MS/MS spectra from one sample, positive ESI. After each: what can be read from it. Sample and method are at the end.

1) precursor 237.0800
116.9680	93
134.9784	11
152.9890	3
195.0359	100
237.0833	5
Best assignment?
Reads as calcium adduct ion (CaC8H21O3S+). Estimated probability 0.93. Eluted at 34.7 min.

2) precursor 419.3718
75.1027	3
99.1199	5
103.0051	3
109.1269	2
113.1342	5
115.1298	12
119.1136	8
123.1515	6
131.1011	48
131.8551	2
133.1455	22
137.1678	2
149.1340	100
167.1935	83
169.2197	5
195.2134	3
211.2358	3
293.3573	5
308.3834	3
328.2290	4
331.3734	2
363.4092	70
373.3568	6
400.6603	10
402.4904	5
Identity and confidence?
Ion formula probably C24H51O5+. A better scan would help confirm this. Much of the strong signal is not assigned to this ion. Eluted at 34.7 min.

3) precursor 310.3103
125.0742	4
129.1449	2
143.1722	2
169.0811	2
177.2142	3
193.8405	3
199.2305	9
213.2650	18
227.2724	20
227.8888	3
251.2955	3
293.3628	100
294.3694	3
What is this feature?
Ion formula probably C20H40NO+. A better scan would help confirm this. Much of the strong signal is not assigned to this ion. Eluted at 34.7 min.

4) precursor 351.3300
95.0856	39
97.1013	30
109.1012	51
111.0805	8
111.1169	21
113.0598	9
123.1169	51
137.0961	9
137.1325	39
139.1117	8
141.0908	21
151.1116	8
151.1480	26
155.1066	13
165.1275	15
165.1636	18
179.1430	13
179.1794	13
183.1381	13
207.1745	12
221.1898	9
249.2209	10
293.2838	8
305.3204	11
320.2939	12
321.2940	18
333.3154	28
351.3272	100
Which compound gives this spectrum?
Fragments with one fitting formula: 151.1480 C11H19+, 137.1325 C10H17+, 123.1169 C9H15+, 111.1169 C8H15+, 109.1012 C8H13+, 97.1013 C7H13+, 95.0856 C7H11+. Eluted at 34.6 min.

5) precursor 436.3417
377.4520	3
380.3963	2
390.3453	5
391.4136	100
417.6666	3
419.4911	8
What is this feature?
Ion formula probably C26H46NO4+. A better scan would help confirm this. Much of the strong signal is not assigned to this ion. Eluted at 34.7 min.

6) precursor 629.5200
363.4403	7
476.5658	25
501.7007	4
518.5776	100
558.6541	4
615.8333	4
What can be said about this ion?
Likely inorganic or metal-containing ion. A better scan would help confirm this. Estimated probability 0.78. Eluted at 34.6 min.

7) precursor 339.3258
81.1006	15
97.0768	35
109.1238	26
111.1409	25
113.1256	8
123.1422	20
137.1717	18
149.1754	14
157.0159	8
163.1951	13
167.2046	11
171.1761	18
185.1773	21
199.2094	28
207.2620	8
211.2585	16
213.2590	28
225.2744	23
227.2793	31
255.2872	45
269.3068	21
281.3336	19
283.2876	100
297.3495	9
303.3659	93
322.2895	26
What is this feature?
Ion formula probably C22H43O2+. Much of the strong signal is not assigned to this ion. Eluted at 34.7 min.

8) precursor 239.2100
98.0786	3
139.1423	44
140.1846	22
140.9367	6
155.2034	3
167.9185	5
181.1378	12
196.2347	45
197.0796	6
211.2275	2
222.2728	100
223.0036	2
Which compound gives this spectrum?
The ion is C14H27N2O+. A better scan would help confirm this. Much of the strong signal is not assigned to this ion. Eluted at 34.8 min.

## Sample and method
Source: Homo sapiens
Instrument: LTQ Orbitrap Velos
Method: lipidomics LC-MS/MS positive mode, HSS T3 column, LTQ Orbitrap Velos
Time: 0 h
Material: primary human airway epithelial cells
Treatment: icMERS-CoV infection
Title: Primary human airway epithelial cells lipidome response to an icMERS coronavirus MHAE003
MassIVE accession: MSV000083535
